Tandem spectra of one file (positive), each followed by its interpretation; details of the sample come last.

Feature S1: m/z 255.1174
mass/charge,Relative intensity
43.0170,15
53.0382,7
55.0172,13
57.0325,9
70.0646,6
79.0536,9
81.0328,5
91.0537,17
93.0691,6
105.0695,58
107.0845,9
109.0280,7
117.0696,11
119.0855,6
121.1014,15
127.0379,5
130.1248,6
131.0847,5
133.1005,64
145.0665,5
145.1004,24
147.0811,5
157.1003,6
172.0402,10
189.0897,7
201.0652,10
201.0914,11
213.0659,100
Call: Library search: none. No formula scored well. Low-mass fragments fit 157.1003 C12H13+, 145.1004 C11H13+, 133.1005 C10H13+, 131.0847 C10H11+, 121.1014 C9H13+, 119.0855 C9H11+, 117.0696 C9H9+, 105.0695 C8H9+, 93.0691 C7H9+, 91.0537 C7H7+, 79.0536 C6H7+, 70.0646 C4H8N+, 57.0325 C3H5O+, 55.0172 C3H3O+, 53.0382 C4H5+, 43.0170 C2H3O+. Retention time: 3.1 min.

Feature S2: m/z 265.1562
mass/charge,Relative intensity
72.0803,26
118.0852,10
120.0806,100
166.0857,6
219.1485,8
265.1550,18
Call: Ion C14H21N2O3+, likely [M+H]+ of C14H20N2O3; structure open. Class: Carboxylic acids and derivatives. Estimated probability 0.97. Retention time: 3.1 min.
Chance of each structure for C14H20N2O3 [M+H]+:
- Valylphenylalanine, CC(C)C(N)C(=O)NC(Cc1ccccc1)C(=O)O 10%
- other 90%
Assigned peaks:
- 72.0803 C4H10N+
- 118.0852 C5H12NO2+
- 120.0806 C8H10N+
- 166.0857 C9H12NO2+ (C5H9NO lost)
- 219.1485 C13H19N2O+ (CH2O2 lost)
- 265.1550 C14H21N2O3+ (precursor)

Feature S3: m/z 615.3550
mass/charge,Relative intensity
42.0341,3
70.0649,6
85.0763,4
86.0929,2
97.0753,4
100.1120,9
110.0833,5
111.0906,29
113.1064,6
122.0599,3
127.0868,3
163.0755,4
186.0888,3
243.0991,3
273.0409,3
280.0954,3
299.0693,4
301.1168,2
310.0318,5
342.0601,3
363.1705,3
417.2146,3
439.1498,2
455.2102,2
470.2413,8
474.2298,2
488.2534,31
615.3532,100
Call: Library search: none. No formula scored well. Low-mass fragments fit 127.0868 C6H11N2O+, 113.1064 C6H13N2+, 100.1120 C6H14N+, 97.0753 C5H9N2+, 85.0763 C4H9N2+, 70.0649 C4H8N+, 42.0341 C2H4N+. Retention time: 3.4 min.

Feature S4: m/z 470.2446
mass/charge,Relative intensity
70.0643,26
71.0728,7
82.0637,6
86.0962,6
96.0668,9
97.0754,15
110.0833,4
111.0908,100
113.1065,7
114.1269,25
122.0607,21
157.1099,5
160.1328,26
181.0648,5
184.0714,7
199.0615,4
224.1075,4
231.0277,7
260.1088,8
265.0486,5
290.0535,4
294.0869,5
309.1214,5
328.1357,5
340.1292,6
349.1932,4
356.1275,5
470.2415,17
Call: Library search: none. No formula scored well. Low-mass fragments fit 122.0607 C7H8NO+, 114.1269 C7H16N+, 113.1065 C6H13N2+, 111.0908 C6H11N2+, 97.0754 C5H9N2+, 86.0962 C5H12N+, 70.0643 C4H8N+. Retention time: 3.5 min.

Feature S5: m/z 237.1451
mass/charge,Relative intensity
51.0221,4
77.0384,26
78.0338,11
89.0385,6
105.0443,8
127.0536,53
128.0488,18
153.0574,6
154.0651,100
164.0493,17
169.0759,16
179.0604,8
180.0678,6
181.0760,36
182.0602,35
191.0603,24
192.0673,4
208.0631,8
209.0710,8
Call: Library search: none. No formula scored well. Retention time: 3.6 min.

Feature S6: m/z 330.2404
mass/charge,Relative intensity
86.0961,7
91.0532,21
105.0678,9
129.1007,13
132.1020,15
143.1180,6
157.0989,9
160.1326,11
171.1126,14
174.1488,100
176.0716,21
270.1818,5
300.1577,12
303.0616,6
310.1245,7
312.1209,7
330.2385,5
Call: Ion C16H32N3O4+, likely [M+H]+ of C16H31N3O4; structure open. A better scan would help confirm this. Estimated probability 0.89. Retention time: 3.9 min.
Assigned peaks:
- 86.0961 C5H12N+
- 91.0532 C7H7+
- 132.1020 C6H14NO2+
- 143.1180 C7H15N2O+
- 160.1326 C8H18NO2+
- 171.1126 C8H15N2O2+
- 174.1488 C9H20NO2+
- 330.2385 C16H32N3O4+ (precursor)

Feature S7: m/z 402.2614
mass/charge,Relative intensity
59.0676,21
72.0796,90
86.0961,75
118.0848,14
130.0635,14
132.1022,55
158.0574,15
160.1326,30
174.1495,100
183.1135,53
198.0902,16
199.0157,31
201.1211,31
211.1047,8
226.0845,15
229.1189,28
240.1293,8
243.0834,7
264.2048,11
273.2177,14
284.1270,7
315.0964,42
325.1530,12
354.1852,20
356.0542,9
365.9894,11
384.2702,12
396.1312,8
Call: Ion C19H36N3O6+, likely [M+H]+ of C19H35N3O6; structure open. A better scan would help confirm this. Estimated probability 0.88. Retention time: 3.9 min.
Assigned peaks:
- 72.0796 C4H10N+
- 86.0961 C5H12N+
- 132.1022 C6H14NO2+
- 160.1326 C8H18NO2+
- 174.1495 C9H20NO2+
- 183.1135 C9H15N2O2+
- 198.0902 C13H12NO+
- 226.0845 C11H14O5+•
- 229.1189 C10H17N2O4+
- 264.2048 C15H26N3O+
- 273.2177 C14H29N2O3+

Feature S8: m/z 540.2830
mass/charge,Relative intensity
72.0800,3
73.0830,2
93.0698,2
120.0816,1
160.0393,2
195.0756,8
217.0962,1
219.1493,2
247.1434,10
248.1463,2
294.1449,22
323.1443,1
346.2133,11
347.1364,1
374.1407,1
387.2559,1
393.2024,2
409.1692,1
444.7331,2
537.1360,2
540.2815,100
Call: Ion formula probably C28H38N5O6+. Estimated probability 0.57. Retention time: 4.0 min.
Assigned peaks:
- 72.0800 C4H10N+
- 93.0698 C7H9+
- 160.0393 C9H6NO2+
- 195.0756 C9H11N2O3+
- 217.0962 C12H13N2O2+
- 219.1493 C13H19N2O+
- 247.1434 C14H19N2O2+
- 294.1449 C14H20N3O4+
- 387.2559 C25H31N4+
- 540.2815 C28H38N5O6+ (precursor)

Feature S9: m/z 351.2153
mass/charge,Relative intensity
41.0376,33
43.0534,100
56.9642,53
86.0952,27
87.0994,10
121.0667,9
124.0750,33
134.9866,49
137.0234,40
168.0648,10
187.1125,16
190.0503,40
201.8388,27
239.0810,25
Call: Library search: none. No formula scored well. Low-mass fragments fit 86.0952 C5H12N+, 43.0534 C3H7+, 41.0376 C3H5+. Retention time: 4.3 min.

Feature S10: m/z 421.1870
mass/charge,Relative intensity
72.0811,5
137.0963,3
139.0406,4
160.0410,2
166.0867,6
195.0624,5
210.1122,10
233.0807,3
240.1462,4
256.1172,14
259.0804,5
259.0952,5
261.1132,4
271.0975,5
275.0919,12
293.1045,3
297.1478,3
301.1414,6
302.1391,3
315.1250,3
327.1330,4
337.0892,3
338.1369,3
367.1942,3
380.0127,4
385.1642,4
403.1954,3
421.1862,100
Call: Ion formula probably C22H29O8+. A better scan would help confirm this. Retention time: 4.6 min.

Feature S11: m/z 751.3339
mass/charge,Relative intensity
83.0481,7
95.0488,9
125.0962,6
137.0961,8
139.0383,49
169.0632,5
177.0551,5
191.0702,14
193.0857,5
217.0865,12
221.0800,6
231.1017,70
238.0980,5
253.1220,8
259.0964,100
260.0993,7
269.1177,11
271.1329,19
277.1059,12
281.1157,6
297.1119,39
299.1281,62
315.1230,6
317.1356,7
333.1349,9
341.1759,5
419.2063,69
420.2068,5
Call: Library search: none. No formula scored well. Low-mass fragments fit 137.0961 C9H13O+, 125.0962 C8H13O+. Retention time: 5.6 min.

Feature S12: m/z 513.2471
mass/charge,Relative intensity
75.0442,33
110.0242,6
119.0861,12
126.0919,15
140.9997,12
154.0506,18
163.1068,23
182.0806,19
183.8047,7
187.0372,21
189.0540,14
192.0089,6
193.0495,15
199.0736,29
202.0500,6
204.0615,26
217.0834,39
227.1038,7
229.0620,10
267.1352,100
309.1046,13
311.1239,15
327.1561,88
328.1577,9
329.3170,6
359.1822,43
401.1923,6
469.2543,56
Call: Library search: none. No formula scored well. Neutral losses: CO2 to 469.2543. Low-mass fragments fit 163.1068 C6H15N2O3+, 126.0919 C7H12NO+, 119.0861 C9H11+, 110.0242 C5H4NO2+, 75.0442 C3H7O2+. Retention time: 5.8 min.

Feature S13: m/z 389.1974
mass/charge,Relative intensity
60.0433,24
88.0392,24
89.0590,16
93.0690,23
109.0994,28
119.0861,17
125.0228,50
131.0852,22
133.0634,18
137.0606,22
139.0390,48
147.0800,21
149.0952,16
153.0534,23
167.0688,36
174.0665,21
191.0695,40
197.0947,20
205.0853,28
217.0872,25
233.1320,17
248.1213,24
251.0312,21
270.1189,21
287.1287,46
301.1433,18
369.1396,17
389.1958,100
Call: Ion C22H29O6+, likely [M+H]+ of C22H28O6; structure open. Estimated probability 0.76. Retention time: 6.1 min.
Chance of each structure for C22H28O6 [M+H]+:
- 7-desmethylcitreoviridin, COc1cc(=O)oc(C=CC=CC=CC=CC2(C)OC(C)C(C)(O)C2O)c1C 23%
- COc1cc(=O)oc(C=CC=CC=CC(C)=CC2(C)OCC(C)(O)C2O)c1C 3%
- other 74%
Assigned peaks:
- 93.0690 C7H9+
- 119.0861 C9H11+
- 125.0228 C6H5O3+
- 131.0852 C10H11+
- 133.0634 C9H9O+
- 139.0390 C7H7O3+
- 147.0800 C10H11O+
- 149.0952 C10H13O+
- 153.0534 C8H9O3+
- 167.0688 C9H11O3+
- 174.0665 C11H10O2+•
- 191.0695 C11H11O3+
- 197.0947 C14H13O+
- 205.0853 C12H13O3+
- 287.1287 C17H19O4+
- 301.1433 C18H21O4+ (C4H8O2 lost)
- 389.1958 C22H29O6+ (precursor)

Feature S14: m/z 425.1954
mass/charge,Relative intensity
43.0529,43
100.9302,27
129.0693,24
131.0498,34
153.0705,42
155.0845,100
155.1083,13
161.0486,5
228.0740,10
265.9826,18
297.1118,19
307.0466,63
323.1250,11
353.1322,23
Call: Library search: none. No formula scored well. Low-mass fragments fit 155.0845 C12H11+, 129.0693 C10H9+. Retention time: 6.3 min.

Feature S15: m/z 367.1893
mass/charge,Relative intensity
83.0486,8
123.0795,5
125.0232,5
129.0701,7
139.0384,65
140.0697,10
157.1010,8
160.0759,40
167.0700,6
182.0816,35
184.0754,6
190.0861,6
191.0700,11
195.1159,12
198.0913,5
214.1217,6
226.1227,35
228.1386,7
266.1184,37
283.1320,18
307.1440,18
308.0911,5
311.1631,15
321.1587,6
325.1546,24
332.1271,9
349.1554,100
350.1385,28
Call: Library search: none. No formula scored well. Low-mass fragments fit 157.1010 C12H13+, 129.0701 C10H9+. Retention time: 6.7 min.

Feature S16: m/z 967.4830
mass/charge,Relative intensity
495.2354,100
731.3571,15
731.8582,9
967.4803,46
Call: Ion C54H72NaO14+, likely [2M+Na]+ of C27H36O7; structure open. This ion alone may not settle the call. Estimated probability 0.87. Retention time: 6.9 min.

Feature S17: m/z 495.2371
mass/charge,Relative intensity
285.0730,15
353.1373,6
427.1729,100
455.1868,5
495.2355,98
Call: Ion C27H36NaO7+, likely [M+Na]+ of C27H36O7; structure open. Retention time: 7.0 min.

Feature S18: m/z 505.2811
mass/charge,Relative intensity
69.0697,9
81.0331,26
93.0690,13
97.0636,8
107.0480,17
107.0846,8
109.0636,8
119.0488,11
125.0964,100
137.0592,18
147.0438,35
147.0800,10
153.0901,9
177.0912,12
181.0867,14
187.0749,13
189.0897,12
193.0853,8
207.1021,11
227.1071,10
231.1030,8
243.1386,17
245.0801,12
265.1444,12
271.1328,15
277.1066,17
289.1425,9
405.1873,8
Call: Ion formula probably C28H41O8+. This ion alone may not settle the call. Estimated probability 0.65. Retention time: 7.4 min.
Assigned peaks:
- 69.0697 C5H9+
- 81.0331 C5H5O+
- 93.0690 C7H9+
- 97.0636 C6H9O+
- 107.0480 C7H7O+
- 107.0846 C8H11+
- 109.0636 C7H9O+
- 119.0488 C8H7O+
- 125.0964 C8H13O+
- 137.0592 C8H9O2+
- 147.0438 C9H7O2+
- 147.0800 C10H11O+
- 153.0901 C9H13O2+
- 177.0912 C11H13O2+
- 187.0749 C12H11O2+
- 189.0897 C12H13O2+
- 193.0853 C11H13O3+
- 207.1021 C12H15O3+
- 227.1071 C15H15O2+
- 243.1386 C16H19O2+
- 245.0801 C14H13O4+
- 265.1444 C15H21O4+
- 271.1328 C17H19O3+
- 277.1066 C15H17O5+
- 289.1425 C17H21O4+
- 405.1873 C22H29O7+

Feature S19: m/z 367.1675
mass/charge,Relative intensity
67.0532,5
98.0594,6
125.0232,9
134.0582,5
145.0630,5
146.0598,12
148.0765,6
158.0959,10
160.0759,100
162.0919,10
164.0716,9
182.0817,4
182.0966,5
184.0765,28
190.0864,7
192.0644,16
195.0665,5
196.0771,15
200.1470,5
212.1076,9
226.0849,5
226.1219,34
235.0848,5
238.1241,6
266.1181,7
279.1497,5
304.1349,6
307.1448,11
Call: Ion C21H23N2O4+, likely [M+H]+ of C21H22N2O4; structure open. Estimated probability 0.89. Retention time: 7.5 min.
Chance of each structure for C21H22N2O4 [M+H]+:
- Speradine a, CC(=O)C1=C(O)C2C3C4C(=O)N(C)c5cccc(c54)CC3C(C)(C)N2C1=O 42%
- other 58%
Assigned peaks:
- 67.0532 C5H7+
- 98.0594 C5H8NO+
- 125.0232 C6H5O3+
- 146.0598 C9H8NO+
- 158.0959 C11H12N+
- 160.0759 C10H10NO+
- 162.0919 C10H12NO+
- 182.0817 C9H12NO3+
- 182.0966 C13H12N+
- 184.0765 C12H10NO+
- 190.0864 C11H12NO2+
- 192.0644 C10H10NO3+
- 212.1076 C14H14NO+
- 226.0849 C14H12NO2+
- 226.1219 C15H16NO+
- 235.0848 C15H11N2O+
- 266.1181 C17H16NO2+
- 279.1497 C18H19N2O+ (C3H4O3 lost)
- 307.1448 C19H19N2O2+ (C2H4O2 lost)

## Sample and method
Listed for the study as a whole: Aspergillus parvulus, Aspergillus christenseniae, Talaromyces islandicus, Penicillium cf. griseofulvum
Mass spectrometer: 6545 Q-TOF LC/MS
Project: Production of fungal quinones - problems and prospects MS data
